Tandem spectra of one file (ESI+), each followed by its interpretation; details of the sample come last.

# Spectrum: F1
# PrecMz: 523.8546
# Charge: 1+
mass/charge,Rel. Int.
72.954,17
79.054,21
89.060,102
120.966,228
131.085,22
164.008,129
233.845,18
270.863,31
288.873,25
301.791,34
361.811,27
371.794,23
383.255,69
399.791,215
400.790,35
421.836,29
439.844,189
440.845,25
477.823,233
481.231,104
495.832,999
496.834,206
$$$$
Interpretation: Likely inorganic or metal-containing ion. Retention 11.8 min.

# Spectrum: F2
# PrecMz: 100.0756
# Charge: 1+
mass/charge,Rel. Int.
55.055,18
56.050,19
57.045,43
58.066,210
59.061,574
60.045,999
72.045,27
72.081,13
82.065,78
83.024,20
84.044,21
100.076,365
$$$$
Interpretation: C5H10NO+; most likely C5H9NO as [M+H]+. No structure assigned. Retention 11.7 min.
Fragment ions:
  100.076 C5H10NO+ (precursor)
  82.065 C5H8N+ (H2O lost)
  60.045 C2H6NO+ (C3H4 lost)
  58.066 C3H8N+ (C2H2O lost)
Possible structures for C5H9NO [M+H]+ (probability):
  N-[(Z)-prop-1-enyl]acetamide, CC=CNC(C)=O, p=7%
  N-prop-1-en-2-ylacetamide, C=C(C)NC(C)=O, p=5%
  not listed, p=88%

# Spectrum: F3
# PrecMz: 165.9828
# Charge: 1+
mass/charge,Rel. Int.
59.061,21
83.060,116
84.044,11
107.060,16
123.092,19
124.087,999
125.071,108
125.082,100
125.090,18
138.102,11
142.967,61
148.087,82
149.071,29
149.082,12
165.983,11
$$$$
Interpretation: Unknown. Retention 11.8 min.

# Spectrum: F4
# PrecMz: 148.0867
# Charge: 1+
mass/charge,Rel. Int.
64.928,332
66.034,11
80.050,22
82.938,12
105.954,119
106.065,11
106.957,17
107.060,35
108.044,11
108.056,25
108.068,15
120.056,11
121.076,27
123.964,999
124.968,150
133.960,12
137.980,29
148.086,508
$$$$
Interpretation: Best ion formula, uncertain: C8H10N3+. A better scan would help confirm this. Some main peaks are unassigned, so the spectrum may be mixed. Retention 11.7 min.

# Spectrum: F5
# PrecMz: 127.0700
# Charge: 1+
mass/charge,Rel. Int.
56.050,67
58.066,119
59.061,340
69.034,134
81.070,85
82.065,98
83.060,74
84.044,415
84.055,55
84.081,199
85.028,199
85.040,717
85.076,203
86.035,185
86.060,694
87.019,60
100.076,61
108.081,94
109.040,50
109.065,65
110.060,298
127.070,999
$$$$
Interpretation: Unassigned. Retention 11.7 min.

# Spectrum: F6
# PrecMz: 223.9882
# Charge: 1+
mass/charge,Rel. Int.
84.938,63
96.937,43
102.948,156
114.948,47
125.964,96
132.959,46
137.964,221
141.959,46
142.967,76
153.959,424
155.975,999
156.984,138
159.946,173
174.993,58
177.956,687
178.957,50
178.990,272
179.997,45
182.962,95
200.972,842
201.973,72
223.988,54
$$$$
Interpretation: Likely inorganic or metal-containing ion. Retention 11.7 min.

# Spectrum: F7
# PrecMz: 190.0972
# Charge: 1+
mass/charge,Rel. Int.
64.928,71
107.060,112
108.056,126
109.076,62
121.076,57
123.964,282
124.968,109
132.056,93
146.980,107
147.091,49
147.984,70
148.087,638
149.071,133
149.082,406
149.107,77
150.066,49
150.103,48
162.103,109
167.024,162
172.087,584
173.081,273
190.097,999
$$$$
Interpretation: C10H12N3O+; most likely C10H11N3O as [M+H]+. No structure assigned. Retention 11.8 min.
Fragment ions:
  190.097 C10H12N3O+ (precursor)
  172.087 C10H10N3+ (H2O lost)
  162.103 C9H12N3+ (CO lost)
  150.066 C7H8N3O+ (C3H4 lost)
  149.071 C8H9N2O+ (C2H3N lost)
  148.087 C8H10N3+ (C2H2O lost)
  147.091 C9H11N2+ (HNCO lost)
  132.056 C7H6N3+ (C3H6O lost)
  121.076 C7H9N2+ (C3H3NO lost)
  109.076 C6H9N2+ (C4H3NO lost)
  108.056 C5H6N3+ (C5H6O lost)
  107.060 C6H7N2+ (C4H5NO lost)

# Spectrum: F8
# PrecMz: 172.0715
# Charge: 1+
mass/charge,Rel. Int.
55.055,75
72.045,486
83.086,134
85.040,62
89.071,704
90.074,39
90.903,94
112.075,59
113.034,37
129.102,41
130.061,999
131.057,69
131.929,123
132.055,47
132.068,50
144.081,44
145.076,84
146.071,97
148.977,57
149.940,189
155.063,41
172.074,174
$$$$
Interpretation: Best ion formula, uncertain: C6H10N3O3+. Retention 11.7 min.
Fragment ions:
  130.061 C4H8N3O2+ (C2H2O lost)
  89.071 C3H9N2O+ (C3HNO2 lost)
  85.040 C3H5N2O+ (C3H5NO2 lost)
  72.045 C3H6NO+
  55.055 C4H7+

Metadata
Species: Mus musculus
Instrument: Q Exactive
Sample: strain: C57BL/6N; health: healthy; extract: methanol-water (4:1); method: C18 reverse phase, positive mode, Q Exactive; material: serum; treatment: control (no sleep deprivation)
Study: ONR Primary - plasma
Keywords: sleep, GNPS, plasma, metabolomics
